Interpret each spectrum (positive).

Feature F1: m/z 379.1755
379.1769 999 precursor
347.1505 937
301.1439 891 C18H21O4+ (C2H6O3 lost)
361.1652 784 C20H25O6+ (H2O lost)
255.1384 777 C17H19O2+
241.1230 726 C16H17O2+
287.1285 716 C17H19O4+ (C3H8O3 lost)
283.1333 653 C18H19O3+ (C2H8O4 lost)
319.1549 648 C18H23O5+ (C2H4O2 lost)
119.0857 639 C9H11+
107.0857 627 C8H11+
227.1074 625 C15H15O2+
157.1015 615 C12H13+
315.1596 602 C19H23O4+ (CH2O2 + H2O lost)
Annotation: Likely formula C20H26O7 ([M+H]+, ion C20H27O7+). It comes off at 7.5 min.

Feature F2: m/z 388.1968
226.1805 999 C13H24NO2+
85.0286 581 C4H5O2+
208.1700 574 C13H22NO+
99.0442 498 C5H7O2+
261.1129 359 C15H17O4+
339.1447 346 C17H23O7+ (CH7NO lost)
321.1340 304 C17H21O6+ (CH9NO2 lost)
293.1394 299 C16H21O5+ (C2H9NO3 lost)
321.1711 257
233.1175 248
279.1237 205 C15H19O5+
307.1186 196 C16H19O6+ (C2H11NO2 lost)
201.0913 196 C13H13O2+
353.1608 170 C18H25O7+ (H2O + NH3 lost)
Annotation: Ion formula probably C18H30NO8+. It comes off at 7.7 min.

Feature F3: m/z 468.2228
433.1808 999
373.1648 759 C21H25O6+ (C2H9NO3 lost)
419.1698 707 C22H27O8+ (CH7NO lost)
401.1596 676 C22H25O7+ (CH9NO2 lost)
355.1543 671 C21H23O5+
451.1973 545 C23H31O9+ (NH3 lost)
387.1804 514 C22H27O6+ (CH7NO3 lost)
313.1440 510
341.1388 502 C20H21O5+
415.2125 489
405.1934 481
327.1596 467 C20H23O4+
415.1740 455
107.0857 435 C8H11+
Annotation: Likely formula C23H30O9 ([M+NH4]+, ion C23H34NO9+). It comes off at 7.5 min.

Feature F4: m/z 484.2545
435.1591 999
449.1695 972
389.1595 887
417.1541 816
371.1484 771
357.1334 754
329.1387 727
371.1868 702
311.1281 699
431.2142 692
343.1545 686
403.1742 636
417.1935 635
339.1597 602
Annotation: Likely formula C24H34O9 ([M+NH4]+, ion C24H38NO9+). It comes off at 7.4 min.

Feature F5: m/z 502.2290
109.0650 999 C7H9O+
95.0493 809 C6H7O+
407.1701 768 C21H27O8+ (C2H9NO3 lost)
135.0805 764 C9H11O+
375.1450 757 C20H23O7+
435.1551 741
119.0858 739 C9H11+
93.0701 721 C7H9+
151.0757 702 C9H11O2+
123.0808 692 C8H11O+
167.0711 690 C9H11O3+
181.0868 686 C10H13O3+
315.1240 675
107.0857 673 C8H11+
Annotation: Ion formula probably C23H36NO11+. Another ion of the same compound would help confirm this. It comes off at 7.5 min.

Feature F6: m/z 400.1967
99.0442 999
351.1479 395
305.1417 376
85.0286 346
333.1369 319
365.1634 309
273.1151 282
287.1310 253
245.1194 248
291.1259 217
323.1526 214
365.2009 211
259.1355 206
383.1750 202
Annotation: Ion formula C19H30NO8+; adduct and structure open. This scan alone may not settle the call. It comes off at 7.5 min.

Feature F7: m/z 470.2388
435.2076 999
403.1763 964 C22H27O7+ (CH9NO2 lost)
375.1814 865 C21H27O6+ (C2H9NO3 lost)
357.1705 859 C21H25O5+
421.1880 757
417.1909 718 C23H29O7+ (2 H2O + NH3 lost)
343.1544 706 C20H23O5+
421.1479 671
297.1490 653
375.1431 637
385.1645 615 C22H25O6+ (CH11NO3 lost)
325.1439 599 C20H21O4+
361.1656 571 C20H25O6+
407.2152 568
Annotation: Ion formula C23H36NO9+; adduct and structure open. It comes off at 7.6 min.

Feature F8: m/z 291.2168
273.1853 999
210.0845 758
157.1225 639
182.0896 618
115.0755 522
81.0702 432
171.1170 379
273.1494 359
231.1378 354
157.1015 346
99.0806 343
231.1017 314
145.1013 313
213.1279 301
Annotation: Ion formula probably C15H31O5+. This scan alone may not settle the call. Some main peaks are unassigned, so the spectrum may be mixed. It comes off at 7.5 min.

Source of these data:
Source given for the study: environmental samples
Instrument: Q Exactive
Study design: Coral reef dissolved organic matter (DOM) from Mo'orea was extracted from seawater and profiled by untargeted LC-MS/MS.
Material: seawater DOM (PPL extract)
Method: Q Exactive LC-MS/MS, PPL extract
Setting: coral reef, Mo'orea
Data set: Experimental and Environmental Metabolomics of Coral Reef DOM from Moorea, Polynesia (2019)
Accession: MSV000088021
